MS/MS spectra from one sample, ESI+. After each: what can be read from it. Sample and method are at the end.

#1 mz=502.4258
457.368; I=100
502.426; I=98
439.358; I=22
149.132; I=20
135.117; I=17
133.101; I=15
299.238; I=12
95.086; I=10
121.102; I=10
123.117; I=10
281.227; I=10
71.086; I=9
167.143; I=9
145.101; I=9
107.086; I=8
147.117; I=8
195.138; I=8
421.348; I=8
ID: Likely formula C32H52O3 ([M+NH4]+, ion C32H56NO3+). Elutes at 5.2 min.
Assigned peaks: 71.086 C5H11+; 95.086 C7H11+; 107.086 C8H11+; 121.102 C9H13+; 123.117 C9H15+; 133.101 C10H13+; 135.117 C10H15+; 145.101 C11H13+; 147.117 C11H15+; 149.132 C11H17+; 167.143 C11H19O+; 195.138 C12H19O2+; 299.238 C21H31O+; 421.348 C30H45O+; 439.358 C30H47O2+; 457.368 C30H49O3+; 502.426 C32H56NO3+ (precursor)

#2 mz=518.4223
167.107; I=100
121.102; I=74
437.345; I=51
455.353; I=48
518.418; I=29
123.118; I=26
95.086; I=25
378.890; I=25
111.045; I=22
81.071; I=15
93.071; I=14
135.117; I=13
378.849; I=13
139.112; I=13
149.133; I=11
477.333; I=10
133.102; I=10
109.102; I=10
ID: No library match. Formula candidates: C32H56NO4+, score 0.43. Fragments with one fitting formula: 149.133 C11H17+, 139.112 C9H15O+, 135.117 C10H15+, 133.102 C10H13+, 123.118 C9H15+, 121.102 C9H13+, 111.045 C6H7O2+, 109.102 C8H13+, 95.086 C7H11+, 93.071 C7H9+, 81.071 C6H9+. Elutes at 5.3 min.

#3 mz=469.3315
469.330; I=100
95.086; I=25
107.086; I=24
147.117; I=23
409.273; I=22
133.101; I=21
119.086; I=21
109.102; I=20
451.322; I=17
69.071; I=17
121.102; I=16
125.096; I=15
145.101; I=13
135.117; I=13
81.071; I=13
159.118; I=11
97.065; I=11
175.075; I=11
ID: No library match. No formula scored well. Losses from the precursor: H2O to 451.322. Fragments with one fitting formula: 159.118 C12H15+, 145.101 C11H13+, 135.117 C10H15+, 133.101 C10H13+, 125.096 C8H13O+, 121.102 C9H13+, 119.086 C9H11+, 109.102 C8H13+, 107.086 C8H11+, 97.065 C6H9O+, 95.086 C7H11+, 81.071 C6H9+, 69.071 C5H9+. Elutes at 4.9 min.

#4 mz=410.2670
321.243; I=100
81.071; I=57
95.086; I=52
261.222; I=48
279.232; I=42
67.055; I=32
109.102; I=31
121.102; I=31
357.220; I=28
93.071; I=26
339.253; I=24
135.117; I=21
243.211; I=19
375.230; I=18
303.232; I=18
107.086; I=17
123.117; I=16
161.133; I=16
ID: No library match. Formula candidates: C19H41NO6P+, score 0.57. Top candidate: [M+H]+ of C19H40NO6P. Assuming C19H41NO6P+: assigned ions: 375.230 C19H36O5P+, 357.220 C19H34O4P+, 279.232 C18H31O2+, 261.222 C18H29O+, 243.211 C18H27+, 161.133 C12H17+, 135.117 C10H15+, 123.117 C9H15+, 121.102 C9H13+, 109.102 C8H13+, 107.086 C8H11+, 95.086 C7H11+, 93.071 C7H9+, 81.071 C6H9+, 67.055 C5H7+. Losses from the precursor: H2O + NH3 to 375.230. Elutes at 4.5 min.

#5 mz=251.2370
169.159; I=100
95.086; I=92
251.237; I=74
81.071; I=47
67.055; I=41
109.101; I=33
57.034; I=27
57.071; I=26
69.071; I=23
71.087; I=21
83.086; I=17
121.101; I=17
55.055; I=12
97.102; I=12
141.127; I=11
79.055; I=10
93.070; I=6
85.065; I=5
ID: Likely formula C17H30O ([M+H]+, ion C17H31O+). Class: Organooxygen compounds. Elutes at 5.1 min.
Assigned peaks: 55.055 C4H7+; 57.034 C3H5O+; 57.071 C4H9+; 67.055 C5H7+; 69.071 C5H9+; 71.087 C5H11+; 79.055 C6H7+; 81.071 C6H9+; 83.086 C6H11+; 85.065 C5H9O+; 93.070 C7H9+; 95.086 C7H11+; 97.102 C7H13+; 109.101 C8H13+; 121.101 C9H13+; 141.127 C9H17O+; 169.159 C11H21O+; 251.237 C17H31O+ (precursor)
Candidates for C17H30O [M+H]+, with the chance of each: CCCCCCCCC(=O)C=CC1CCCCC1 (in silico): 0.11; not listed: 0.89

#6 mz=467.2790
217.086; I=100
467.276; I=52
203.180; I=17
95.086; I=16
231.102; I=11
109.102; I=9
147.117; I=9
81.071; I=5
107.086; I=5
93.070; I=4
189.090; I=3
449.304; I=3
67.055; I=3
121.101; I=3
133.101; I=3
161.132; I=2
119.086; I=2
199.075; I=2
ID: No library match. Formula candidates: C29H39O5+, score 0.79. Assuming C29H39O5+: assigned ions: 231.102 C14H15O3+, 217.086 C13H13O3+, 203.180 C15H23+, 147.117 C11H15+, 109.102 C8H13+, 107.086 C8H11+, 95.086 C7H11+, 81.071 C6H9+. Elutes at 4.4 min.

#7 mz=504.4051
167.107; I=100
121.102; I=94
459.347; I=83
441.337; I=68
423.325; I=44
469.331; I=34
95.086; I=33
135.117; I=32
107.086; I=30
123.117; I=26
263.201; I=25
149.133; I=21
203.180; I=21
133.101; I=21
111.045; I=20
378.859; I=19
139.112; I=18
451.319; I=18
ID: Best ion formula, uncertain: C31H54NO4+. Elutes at 4.9 min.
Assigned peaks: 95.086 C7H11+; 107.086 C8H11+; 111.045 C6H7O2+; 121.102 C9H13+; 123.117 C9H15+; 133.101 C10H13+; 135.117 C10H15+; 139.112 C9H15O+; 149.133 C11H17+; 167.107 C10H15O2+; 203.180 C15H23+; 263.201 C17H27O2+; 441.337 C29H45O3+; 459.347 C29H47O4+

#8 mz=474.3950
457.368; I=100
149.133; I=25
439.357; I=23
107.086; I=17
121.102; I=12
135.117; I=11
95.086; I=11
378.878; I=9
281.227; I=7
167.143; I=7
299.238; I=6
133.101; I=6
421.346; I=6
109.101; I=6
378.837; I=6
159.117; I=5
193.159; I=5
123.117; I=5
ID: Likely formula C30H48O3 ([M+NH4]+, ion C30H52NO3+). Elutes at 5.2 min.
Assigned peaks: 95.086 C7H11+; 107.086 C8H11+; 109.101 C8H13+; 121.102 C9H13+; 123.117 C9H15+; 133.101 C10H13+; 135.117 C10H15+; 149.133 C11H17+; 159.117 C12H15+; 167.143 C11H19O+; 193.159 C13H21O+; 299.238 C21H31O+; 439.357 C30H47O2+; 457.368 C30H49O3+
Candidates for C30H48O3 [M+NH4]+, with the chance of each: CCCCCCCCC(=O)OC1CCC2(C)C(=CCC3C2CCC2(C)C(C(C)=O)CCC32)C1: 0.20; CCC1CCCCC1CCC(=O)OC1CCC2C3CCC4CC(=O)CCC4(C)C3CCC12C: 0.03; not listed: 0.77

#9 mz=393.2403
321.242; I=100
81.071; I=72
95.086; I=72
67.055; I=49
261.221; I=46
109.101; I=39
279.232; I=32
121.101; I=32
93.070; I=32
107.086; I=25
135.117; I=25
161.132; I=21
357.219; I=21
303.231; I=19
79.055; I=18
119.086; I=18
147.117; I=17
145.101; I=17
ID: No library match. Formula candidates: C24H34NaO3+, score 0.21. Fragments with one fitting formula: 147.117 C11H15+, 135.117 C10H15+, 121.101 C9H13+, 119.086 C9H11+, 109.101 C8H13+, 107.086 C8H11+, 95.086 C7H11+, 93.070 C7H9+, 81.071 C6H9+, 79.055 C6H7+. Elutes at 4.4 min.

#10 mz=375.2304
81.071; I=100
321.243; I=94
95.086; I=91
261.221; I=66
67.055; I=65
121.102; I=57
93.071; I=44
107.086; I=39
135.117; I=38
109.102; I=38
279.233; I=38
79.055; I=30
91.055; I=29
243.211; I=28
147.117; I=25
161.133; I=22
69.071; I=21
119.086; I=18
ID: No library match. No formula scored well. Fragments with one fitting formula: 161.133 C12H17+, 147.117 C11H15+, 135.117 C10H15+, 121.102 C9H13+, 119.086 C9H11+, 109.102 C8H13+, 107.086 C8H11+, 95.086 C7H11+, 93.071 C7H9+, 91.055 C7H7+, 81.071 C6H9+, 79.055 C6H7+. Elutes at 4.5 min.

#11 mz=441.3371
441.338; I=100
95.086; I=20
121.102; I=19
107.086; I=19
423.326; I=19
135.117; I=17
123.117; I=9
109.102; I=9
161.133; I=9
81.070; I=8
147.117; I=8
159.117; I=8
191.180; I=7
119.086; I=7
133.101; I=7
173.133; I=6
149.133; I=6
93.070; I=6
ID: Likely formula C29H44O3 ([M+H]+, ion C29H45O3+). This scan alone may not settle the call. Elutes at 5.0 min.
Assigned peaks: 81.070 C6H9+; 93.070 C7H9+; 95.086 C7H11+; 107.086 C8H11+; 109.102 C8H13+; 119.086 C9H11+; 121.102 C9H13+; 123.117 C9H15+; 133.101 C10H13+; 135.117 C10H15+; 147.117 C11H15+; 149.133 C11H17+; 159.117 C12H15+; 161.133 C12H17+; 173.133 C13H17+; 191.180 C14H23+; 423.326 C29H43O2+; 441.338 C29H45O3+ (precursor)

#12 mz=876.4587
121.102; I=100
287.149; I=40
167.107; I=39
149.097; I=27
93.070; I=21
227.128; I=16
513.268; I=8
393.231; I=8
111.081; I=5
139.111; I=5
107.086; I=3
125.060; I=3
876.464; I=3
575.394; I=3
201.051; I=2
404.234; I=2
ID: Likely formula C42H66O18 ([M+NH4]+, ion C42H70NO18+). Class: Carboxylic acids and derivatives. Elutes at 5.0 min.
Assigned peaks: 93.070 C7H9+; 111.081 C7H11O+; 121.102 C9H13+; 139.111 C9H15O+; 149.097 C10H13O+; 167.107 C10H15O2+; 287.149 C14H23O6+; 876.464 C42H70NO18+ (precursor)

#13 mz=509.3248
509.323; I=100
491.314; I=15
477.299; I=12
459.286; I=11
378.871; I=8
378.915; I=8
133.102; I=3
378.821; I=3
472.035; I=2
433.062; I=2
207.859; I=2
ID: Ion formula C30H46NaO5+; adduct and structure open. This ion alone may not settle the call. Elutes at 4.7 min.

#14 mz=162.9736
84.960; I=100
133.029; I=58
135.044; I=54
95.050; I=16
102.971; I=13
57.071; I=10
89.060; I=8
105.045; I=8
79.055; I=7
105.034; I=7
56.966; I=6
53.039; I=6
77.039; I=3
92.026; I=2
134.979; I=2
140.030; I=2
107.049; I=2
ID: Likely calcium adduct ion: CaC3H7O3S+. Elutes at 4.6 min.

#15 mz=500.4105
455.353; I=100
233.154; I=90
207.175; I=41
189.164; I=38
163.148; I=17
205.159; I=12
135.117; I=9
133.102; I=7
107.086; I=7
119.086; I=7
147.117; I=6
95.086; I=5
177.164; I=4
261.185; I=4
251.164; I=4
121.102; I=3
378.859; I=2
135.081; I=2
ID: Best ion formula, uncertain: C32H54NO3+. This scan alone may not settle the call. Elutes at 5.1 min.
Assigned peaks: 95.086 C7H11+; 107.086 C8H11+; 119.086 C9H11+; 133.102 C10H13+; 135.117 C10H15+; 147.117 C11H15+; 163.148 C12H19+; 177.164 C13H21+; 189.164 C14H21+; 205.159 C14H21O+; 207.175 C14H23O+; 233.154 C15H21O2+; 455.353 C30H47O3+

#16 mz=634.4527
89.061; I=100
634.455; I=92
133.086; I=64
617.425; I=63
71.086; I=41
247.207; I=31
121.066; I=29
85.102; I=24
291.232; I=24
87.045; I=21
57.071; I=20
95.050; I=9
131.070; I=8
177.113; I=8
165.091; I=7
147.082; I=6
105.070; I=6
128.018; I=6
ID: [M+NH4]+ of C33H60O10; best candidate, uncertain: Nonoxynol-9, CCCCCCCCCc1ccc(OCCOCCOCCOCCOCCOCCOCCOCCOCCO)cc1. Elutes at 5.2 min.
Assigned peaks: 57.071 C4H9+; 71.086 C5H11+; 85.102 C6H13+; 87.045 C4H7O2+; 89.061 C4H9O2+; 95.050 C6H7O+; 105.070 C8H9+; 121.066 C8H9O+; 131.070 C6H11O3+; 133.086 C6H13O3+; 147.082 C10H11O+; 165.091 C10H13O2+; 177.113 C8H17O4+; 247.207 C17H27O+; 291.232 C19H31O2+; 634.455 C33H64NO10+ (precursor)
Candidates for C33H60O10 [M+NH4]+, with the chance of each: Nonoxynol-9, CCCCCCCCCc1ccc(OCCOCCOCCOCCOCCOCCOCCOCCOCCO)cc1: 0.53; CCCCCCC(C)(C)c1ccc(OCCOCCOCCOCCOCCOCCOCCOCCOCCO)cc1: 0.08; CCC(C)CC(C)(CC)c1ccc(OCCOCCOCCOCCOCCOCCOCCOCCOCCO)cc1: 0.06; CCC(C)CCC(CC)c1ccc(OCCOCCOCCOCCOCCOCCOCCOCCOCCO)cc1: 0.06; not listed: 0.27

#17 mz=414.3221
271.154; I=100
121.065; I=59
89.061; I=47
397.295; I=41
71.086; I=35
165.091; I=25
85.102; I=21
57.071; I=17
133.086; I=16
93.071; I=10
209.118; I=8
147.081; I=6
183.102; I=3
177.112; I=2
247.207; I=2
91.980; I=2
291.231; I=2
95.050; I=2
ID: Likely formula C23H40O5 ([M+NH4]+, ion C23H44NO5+). Elutes at 5.3 min.
Assigned peaks: 57.071 C4H9+; 71.086 C5H11+; 85.102 C6H13+; 93.071 C7H9+; 121.065 C8H9O+; 147.081 C10H11O+; 165.091 C10H13O2+; 209.118 C12H17O3+; 271.154 C14H23O5+; 397.295 C23H41O5+
Candidates for C23H40O5 [M+NH4]+, with the chance of each: CCCCCCC(C)(C)c1ccc(OCCOCCOCCOCCO)cc1: 0.30; not listed: 0.70

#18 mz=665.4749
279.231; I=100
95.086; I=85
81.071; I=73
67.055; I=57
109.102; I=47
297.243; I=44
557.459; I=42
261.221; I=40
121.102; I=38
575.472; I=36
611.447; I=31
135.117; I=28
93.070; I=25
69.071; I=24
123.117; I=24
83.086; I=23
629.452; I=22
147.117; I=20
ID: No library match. Formula candidates: C40H66NaO6+, score 0.11. Fragments with one fitting formula: 147.117 C11H15+, 135.117 C10H15+, 123.117 C9H15+, 121.102 C9H13+, 109.102 C8H13+, 95.086 C7H11+, 93.070 C7H9+, 83.086 C6H11+, 81.071 C6H9+, 69.071 C5H9+, 67.055 C5H7+. Elutes at 5.1 min.

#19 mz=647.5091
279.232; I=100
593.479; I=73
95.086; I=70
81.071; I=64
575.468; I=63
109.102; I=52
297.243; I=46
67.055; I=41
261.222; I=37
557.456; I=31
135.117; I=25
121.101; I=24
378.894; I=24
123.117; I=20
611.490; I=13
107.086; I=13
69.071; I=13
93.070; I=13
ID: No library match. Formula candidates: C36H71O9+, score 0.79. Top candidate: [M+H]+ of C36H70O9. Assuming C36H71O9+: peaks explained: 611.490 C36H67O7+, 593.479 C36H65O6+, 575.468 C36H63O5+, 297.243 C18H33O3+, 279.232 C18H31O2+, 261.222 C18H29O+, 135.117 C10H15+, 123.117 C9H15+, 121.101 C9H13+, 109.102 C8H13+, 107.086 C8H11+, 95.086 C7H11+, 93.070 C7H9+, 81.071 C6H9+, 69.071 C5H9+, 67.055 C5H7+. Losses from the precursor: 2 H2O to 611.490, 3 H2O to 593.479. Elutes at 4.4 min.

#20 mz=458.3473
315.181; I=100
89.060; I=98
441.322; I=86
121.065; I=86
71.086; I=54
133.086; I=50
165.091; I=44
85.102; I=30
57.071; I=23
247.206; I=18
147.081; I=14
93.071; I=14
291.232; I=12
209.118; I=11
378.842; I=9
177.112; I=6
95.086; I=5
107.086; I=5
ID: Tentatively CCCCCCC(C)(C)c1ccc(OCCOCCOCCOCCOCCO)cc1 or a related isomer (C25H44O6, [M+NH4]+). Class: Benzene and substituted derivatives. Elutes at 5.3 min.
Assigned peaks: 57.071 C4H9+; 71.086 C5H11+; 85.102 C6H13+; 93.071 C7H9+; 95.086 C7H11+; 107.086 C8H11+; 121.065 C8H9O+; 147.081 C10H11O+; 165.091 C10H13O2+; 209.118 C12H17O3+; 247.206 C17H27O+; 315.181 C16H27O6+; 441.322 C25H45O6+
Candidates for C25H44O6 [M+NH4]+, with the chance of each: CCCCCCC(C)(C)c1ccc(OCCOCCOCCOCCOCCO)cc1: 0.40; CCCCCCCCCc1ccc(OCCOCCOCCOCCOCCO)cc1: 0.12; CCC(C)CCC(CC)c1ccc(OCCOCCOCCOCCOCCO)cc1: 0.03; not listed: 0.45

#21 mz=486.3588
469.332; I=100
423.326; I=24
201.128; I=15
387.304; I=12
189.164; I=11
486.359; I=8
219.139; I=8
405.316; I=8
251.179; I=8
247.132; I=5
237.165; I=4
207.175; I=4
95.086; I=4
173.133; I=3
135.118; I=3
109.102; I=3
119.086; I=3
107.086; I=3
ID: Best ion formula, uncertain: C30H48NO4+. Elutes at 5.0 min.
Assigned peaks: 189.164 C14H21+; 201.128 C14H17O+; 207.175 C14H23O+; 219.139 C14H19O2+; 237.165 C18H21+; 405.316 C29H41O+; 423.326 C29H43O2+; 469.332 C30H45O4+; 486.359 C30H48NO4+ (precursor)

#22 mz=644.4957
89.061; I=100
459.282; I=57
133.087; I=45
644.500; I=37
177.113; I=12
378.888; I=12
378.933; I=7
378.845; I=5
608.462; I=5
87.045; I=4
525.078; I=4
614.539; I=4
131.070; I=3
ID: Likely formula C32H66O11 ([M+NH4]+, ion C32H70NO11+). Class: Organooxygen compounds. Elutes at 5.3 min.
Assigned peaks: 89.061 C4H9O2+; 133.087 C6H13O3+; 177.113 C8H17O4+; 459.282 C20H43O11+; 644.500 C32H70NO11+ (precursor)
Candidates for C32H66O11 [M+NH4]+, with the chance of each: CCCCCCCCCCCCOCCOCCOCCOCCOCCOCCOCCOCCOCCOCCO: 0.37; CC(C)CC(C)CC(CC(C)C)OCCOCCOCCOCCOCCOCCOCCOCCOCCOCCO: 0.06; CCCCCCCCCCC(C)OCCOCCOCCOCCOCCOCCOCCOCCOCCOCCO (in silico): 0.04; not listed: 0.53

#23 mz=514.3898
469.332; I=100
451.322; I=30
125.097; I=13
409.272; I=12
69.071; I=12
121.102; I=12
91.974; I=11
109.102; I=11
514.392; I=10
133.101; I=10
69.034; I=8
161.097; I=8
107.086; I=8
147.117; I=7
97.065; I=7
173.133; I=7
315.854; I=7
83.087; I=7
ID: Best ion formula, uncertain: C32H52NO4+. Elutes at 4.9 min.
Assigned peaks: 69.034 C4H5O+; 69.071 C5H9+; 83.087 C6H11+; 97.065 C6H9O+; 107.086 C8H11+; 109.102 C8H13+; 121.102 C9H13+; 125.097 C8H13O+; 133.101 C10H13+; 147.117 C11H15+; 161.097 C11H13O+; 173.133 C13H17+; 451.322 C30H43O3+; 469.332 C30H45O4+; 514.392 C32H52NO4+ (precursor)

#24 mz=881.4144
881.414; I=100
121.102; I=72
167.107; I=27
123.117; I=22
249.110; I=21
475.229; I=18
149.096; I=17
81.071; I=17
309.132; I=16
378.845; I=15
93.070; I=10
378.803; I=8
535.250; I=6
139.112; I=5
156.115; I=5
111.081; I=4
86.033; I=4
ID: Likely formula C42H66O18 ([M+Na]+, ion C42H66NaO18+). Elutes at 5.0 min.
Assigned peaks: 81.071 C6H9+; 93.070 C7H9+; 111.081 C7H11O+; 121.102 C9H13+; 123.117 C9H15+; 139.112 C9H15O+; 149.096 C10H13O+; 167.107 C10H15O2+; 249.110 C12H18NaO4+; 309.132 C14H22NaO6+; 475.229 C33H31O3+; 881.414 C42H66NaO18+ (precursor)

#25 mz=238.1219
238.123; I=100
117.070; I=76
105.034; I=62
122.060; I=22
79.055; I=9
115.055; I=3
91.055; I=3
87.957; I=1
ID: [M+H]+ of C16H15NO; best candidate, uncertain: N-(2,3-dihydro-1H-inden-2-yl)benzamide, O=C(NC1Cc2ccccc2C1)c1ccccc1. Elutes at 4.4 min.
Assigned peaks: 79.055 C6H7+; 105.034 C7H5O+; 117.070 C9H9+; 122.060 C7H8NO+; 238.123 C16H16NO+ (precursor)
Candidates for C16H15NO [M+H]+, with the chance of each: N-(2,3-dihydro-1H-inden-2-yl)benzamide, O=C(NC1Cc2ccccc2C1)c1ccccc1: 0.68; not listed: 0.32

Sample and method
Organism: Euonymus indicus
Mass spectrometer: Q Exactive
This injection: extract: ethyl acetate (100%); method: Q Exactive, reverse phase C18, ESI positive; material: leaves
Dataset: sdiv ecometabolomics toydataset
Repository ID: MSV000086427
